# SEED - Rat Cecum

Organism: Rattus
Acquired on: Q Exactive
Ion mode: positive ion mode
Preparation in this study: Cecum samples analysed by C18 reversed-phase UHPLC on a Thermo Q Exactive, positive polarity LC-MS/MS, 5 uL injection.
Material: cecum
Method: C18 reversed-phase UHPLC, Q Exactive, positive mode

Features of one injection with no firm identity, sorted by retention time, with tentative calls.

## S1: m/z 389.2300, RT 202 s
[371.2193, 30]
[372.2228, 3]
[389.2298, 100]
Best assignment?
[M+Na]+ of C21H34O5; best candidate, uncertain: Arbaprostil, CCCCCC(C)(O)C=CC1C(O)CC(=O)C1CC=CCCCC(=O)O. Class: Fatty Acyls.
Ranked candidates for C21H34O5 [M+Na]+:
- Arbaprostil, CCCCCC(C)(O)C=CC1C(O)CC(=O)C1CC=CCCCC(=O)O (65%)
- Prostaglandin E2 methyl ester, CCCCCC(O)C=CC1C(O)CC(=O)C1CC=CCCCC(=O)OC (4%)
- CCCCCC(O)C=CC1C(CCCCCCC(=O)O)=C(C=O)CC1O (3%)
- other (28%)
Peaks:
- 389.2298 C21H34NaO5+ (precursor)
- 371.2193 C21H32NaO4+

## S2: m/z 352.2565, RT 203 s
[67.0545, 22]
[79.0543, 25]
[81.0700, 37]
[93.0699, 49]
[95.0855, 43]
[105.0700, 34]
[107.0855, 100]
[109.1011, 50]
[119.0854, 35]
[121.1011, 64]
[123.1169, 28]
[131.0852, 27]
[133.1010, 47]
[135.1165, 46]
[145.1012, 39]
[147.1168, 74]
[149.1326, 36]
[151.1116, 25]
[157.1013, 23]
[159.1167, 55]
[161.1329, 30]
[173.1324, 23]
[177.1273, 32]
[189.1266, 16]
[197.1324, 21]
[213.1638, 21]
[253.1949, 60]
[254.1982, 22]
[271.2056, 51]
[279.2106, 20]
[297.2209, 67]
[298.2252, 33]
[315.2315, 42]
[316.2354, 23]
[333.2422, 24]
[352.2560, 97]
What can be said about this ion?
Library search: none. No confident formula. Precursor loses 2 H2O to 316.2354. Low-mass fragments fit 151.1116 C10H15O+, 149.1326 C11H17+, 147.1168 C11H15+, 145.1012 C11H13+, 135.1165 C10H15+, 133.1010 C10H13+, 131.0852 C10H11+, 123.1169 C9H15+, 121.1011 C9H13+, 119.0854 C9H11+, 109.1011 C8H13+, 107.0855 C8H11+, 105.0700 C8H9+, 95.0855 C7H11+, 93.0699 C7H9+, 81.0700 C6H9+, 79.0543 C6H7+, 67.0545 C5H7+.

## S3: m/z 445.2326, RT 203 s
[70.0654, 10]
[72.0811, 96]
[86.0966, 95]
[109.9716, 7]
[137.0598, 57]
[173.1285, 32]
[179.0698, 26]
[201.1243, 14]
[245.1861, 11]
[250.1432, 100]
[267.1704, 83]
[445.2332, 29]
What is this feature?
[M+H]+ of C24H32N2O6; best candidate, uncertain: JBIR-94, COc1cc(CCC(=O)NCCCCNC(=O)CCc2ccc(O)c(OC)c2)ccc1O. Class: Phenols.
Ranked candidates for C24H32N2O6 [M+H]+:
- JBIR-94, COc1cc(CCC(=O)NCCCCNC(=O)CCc2ccc(O)c(OC)c2)ccc1O (61%)
- COc1ccc(CCC(=O)NCCCCNC(=O)CCc2ccc(OC)c(O)c2)cc1O (in silico) (3%)
- other (36%)
Peaks:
- 445.2332 C24H33N2O6+ (precursor)
- 267.1704 C14H23N2O3+
- 250.1432 C14H20NO3+
- 245.1861 C12H25N2O3+
- 201.1243 C9H17N2O3+
- 179.0698 C10H11O3+
- 173.1285 C8H17N2O2+
- 137.0598 C8H9O2+
- 86.0966 C5H12N+
- 72.0811 C4H10N+
- 70.0654 C4H8N+

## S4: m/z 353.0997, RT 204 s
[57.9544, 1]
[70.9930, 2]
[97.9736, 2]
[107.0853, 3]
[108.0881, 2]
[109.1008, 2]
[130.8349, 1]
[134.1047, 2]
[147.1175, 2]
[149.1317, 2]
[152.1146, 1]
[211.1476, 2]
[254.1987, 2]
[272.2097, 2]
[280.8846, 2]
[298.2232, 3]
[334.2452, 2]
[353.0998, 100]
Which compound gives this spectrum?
Best ion formula, uncertain: C18H18NaO6+. This scan alone may not settle the call.

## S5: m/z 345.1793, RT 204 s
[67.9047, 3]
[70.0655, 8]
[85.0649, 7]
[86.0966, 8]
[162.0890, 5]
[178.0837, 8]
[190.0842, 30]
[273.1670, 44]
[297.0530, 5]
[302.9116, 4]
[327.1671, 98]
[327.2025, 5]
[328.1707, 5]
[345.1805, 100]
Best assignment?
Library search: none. No confident formula. Low-mass fragments fit 86.0966 C5H12N+, 85.0649 C5H9O+, 70.0655 C4H8N+.

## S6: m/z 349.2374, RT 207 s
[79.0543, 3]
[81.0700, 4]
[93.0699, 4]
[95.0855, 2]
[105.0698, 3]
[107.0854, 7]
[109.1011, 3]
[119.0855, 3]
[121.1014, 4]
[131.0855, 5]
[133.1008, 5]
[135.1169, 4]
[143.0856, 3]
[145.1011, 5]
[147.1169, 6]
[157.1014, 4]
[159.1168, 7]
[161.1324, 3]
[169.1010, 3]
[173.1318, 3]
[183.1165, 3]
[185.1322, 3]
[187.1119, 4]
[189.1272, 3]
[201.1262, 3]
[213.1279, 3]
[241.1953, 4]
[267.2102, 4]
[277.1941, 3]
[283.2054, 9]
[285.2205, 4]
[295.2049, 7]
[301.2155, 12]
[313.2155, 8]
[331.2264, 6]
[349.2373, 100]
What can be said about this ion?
[M+H]+ of C21H32O4; best candidate, uncertain: Alfadolone, CC12CC(=O)C3C(CCC4CC(O)CCC43C)C1CCC2C(=O)CO. Class: Steroids and steroid derivatives.
Ranked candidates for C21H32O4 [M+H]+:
- Alfadolone, CC12CC(=O)C3C(CCC4CC(O)CCC43C)C1CCC2C(=O)CO (61%)
- CC(=O)C1(O)CCC2C3CCC4CC(O)CCC4(C)C3C(=O)CC21C (7%)
- CC12CCCCC1CCC1C2C2CC3(C(O)O2)C(C(=O)CO)CCC13 (5%)
- CC12CCC(O)CC1CCC1C2C(=O)CC2(C)C1CCC(=O)C2(C)O (4%)
- other (23%)
Peaks:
- 349.2373 C21H33O4+ (precursor)
- 331.2264 C21H31O3+
- 313.2155 C21H29O2+
- 301.2155 C20H29O2+
- 295.2049 C21H27O+
- 285.2205 C20H29O+
- 283.2054 C20H27O+
- 277.1941 C21H25+
- 267.2102 C20H27+
- 241.1953 C18H25+
- 189.1272 C13H17O+
- 187.1119 C13H15O+
- 185.1322 C14H17+
- 183.1165 C14H15+
- 173.1318 C13H17+
- 169.1010 C13H13+
- 161.1324 C12H17+
- 159.1168 C12H15+
- 157.1014 C12H13+
- 147.1169 C11H15+
- 145.1011 C11H13+
- 143.0856 C11H11+
- 135.1169 C10H15+
- 133.1008 C10H13+
- 131.0855 C10H11+
- 121.1014 C9H13+
- 119.0855 C9H11+
- 109.1011 C8H13+
- 107.0854 C8H11+
- 105.0698 C8H9+
- 95.0855 C7H11+
- 93.0699 C7H9+
- 81.0700 C6H9+
- 79.0543 C6H7+

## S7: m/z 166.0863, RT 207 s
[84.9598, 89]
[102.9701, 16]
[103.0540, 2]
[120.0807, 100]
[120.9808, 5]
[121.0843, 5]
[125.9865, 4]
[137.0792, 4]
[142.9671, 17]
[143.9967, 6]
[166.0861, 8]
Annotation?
[M+H]+ of C9H11NO2, probably Phenylalanine, NC(Cc1ccccc1)C(=O)O. Some main peaks are unassigned, so the spectrum may be mixed.

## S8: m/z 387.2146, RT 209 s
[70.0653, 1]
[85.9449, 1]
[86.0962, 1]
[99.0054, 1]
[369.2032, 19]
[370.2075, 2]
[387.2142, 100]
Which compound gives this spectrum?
Best ion formula, uncertain: C21H32NaO5+. This scan alone may not settle the call.
Peaks:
- 387.2142 C21H32NaO5+ (precursor)
- 369.2032 C21H30NaO4+

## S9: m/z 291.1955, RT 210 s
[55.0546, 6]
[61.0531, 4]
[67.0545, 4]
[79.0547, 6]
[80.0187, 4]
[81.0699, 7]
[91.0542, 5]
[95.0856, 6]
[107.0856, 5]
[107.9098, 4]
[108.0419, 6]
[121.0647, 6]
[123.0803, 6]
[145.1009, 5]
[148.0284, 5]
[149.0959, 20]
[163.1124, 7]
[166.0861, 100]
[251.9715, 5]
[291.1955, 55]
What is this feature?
Best ion formula, uncertain: C18H27O3+. Some main peaks are unassigned, so the spectrum may be mixed.

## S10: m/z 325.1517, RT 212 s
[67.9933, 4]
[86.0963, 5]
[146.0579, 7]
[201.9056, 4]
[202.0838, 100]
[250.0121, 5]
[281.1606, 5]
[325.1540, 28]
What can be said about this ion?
C17H22N2NaO3+; most likely C17H22N2O3 as [M+Na]+. No structure assigned.
Peaks:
- 325.1540 C17H22N2NaO3+ (precursor)
- 202.0838 C10H13NNaO2+
- 146.0579 C7H9NNaO+
- 86.0963 C5H12N+

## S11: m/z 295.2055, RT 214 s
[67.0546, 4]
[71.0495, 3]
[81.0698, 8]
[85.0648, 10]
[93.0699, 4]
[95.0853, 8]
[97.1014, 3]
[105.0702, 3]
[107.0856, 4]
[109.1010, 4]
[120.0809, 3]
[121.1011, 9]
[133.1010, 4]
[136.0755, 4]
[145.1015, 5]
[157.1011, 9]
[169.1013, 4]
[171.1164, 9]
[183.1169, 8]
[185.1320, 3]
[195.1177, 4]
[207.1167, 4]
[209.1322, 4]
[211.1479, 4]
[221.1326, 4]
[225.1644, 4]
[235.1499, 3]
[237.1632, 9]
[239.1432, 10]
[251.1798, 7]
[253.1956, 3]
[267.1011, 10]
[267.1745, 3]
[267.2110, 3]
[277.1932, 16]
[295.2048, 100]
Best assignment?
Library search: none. No confident formula. Precursor loses CO to 267.2110, C2H4 to 267.1745, C2H2O to 253.1956, C4H8 to 239.1432. Low-mass fragments fit 171.1164 C13H15+, 169.1013 C13H13+, 157.1011 C12H13+, 145.1015 C11H13+, 133.1010 C10H13+, 121.1011 C9H13+, 109.1010 C8H13+, 107.0856 C8H11+, 105.0702 C8H9+, 97.1014 C7H13+, 95.0853 C7H11+, 93.0699 C7H9+, 85.0648 C5H9O+, 81.0698 C6H9+, 71.0495 C4H7O+, 67.0546 C5H7+.

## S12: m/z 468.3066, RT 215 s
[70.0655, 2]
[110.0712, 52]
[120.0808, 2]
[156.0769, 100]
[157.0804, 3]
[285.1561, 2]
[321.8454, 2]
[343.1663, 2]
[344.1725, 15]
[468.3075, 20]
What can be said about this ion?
The ion is C24H42N3O6+. Class: Carboxylic acids and derivatives. This scan alone may not settle the call.
Peaks:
- 468.3075 C24H42N3O6+ (precursor)
- 156.0769 C6H10N3O2+
- 110.0712 C5H8N3+

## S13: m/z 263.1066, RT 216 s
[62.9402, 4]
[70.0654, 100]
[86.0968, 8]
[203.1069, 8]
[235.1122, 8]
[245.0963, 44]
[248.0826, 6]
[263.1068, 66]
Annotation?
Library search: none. No confident formula. Precursor loses H2O to 245.0963. Low-mass fragments fit 86.0968 C5H12N+, 70.0654 C4H8N+.

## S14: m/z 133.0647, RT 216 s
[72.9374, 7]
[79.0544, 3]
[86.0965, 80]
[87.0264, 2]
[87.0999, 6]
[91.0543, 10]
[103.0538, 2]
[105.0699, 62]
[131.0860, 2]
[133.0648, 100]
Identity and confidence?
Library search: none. No confident formula. Precursor loses CO to 105.0699, C2H2O to 91.0543. Low-mass fragments fit 105.0699 C8H9+, 91.0543 C7H7+, 86.0965 C5H12N+.

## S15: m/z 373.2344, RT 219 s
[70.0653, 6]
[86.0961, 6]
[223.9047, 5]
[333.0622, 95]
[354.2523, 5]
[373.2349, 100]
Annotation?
Best ion formula, uncertain: C21H34NaO4+. This scan alone may not settle the call.

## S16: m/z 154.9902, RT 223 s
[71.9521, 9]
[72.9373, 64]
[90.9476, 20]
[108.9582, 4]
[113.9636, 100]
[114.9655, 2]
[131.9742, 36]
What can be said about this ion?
Likely inorganic or metal-containing ion.
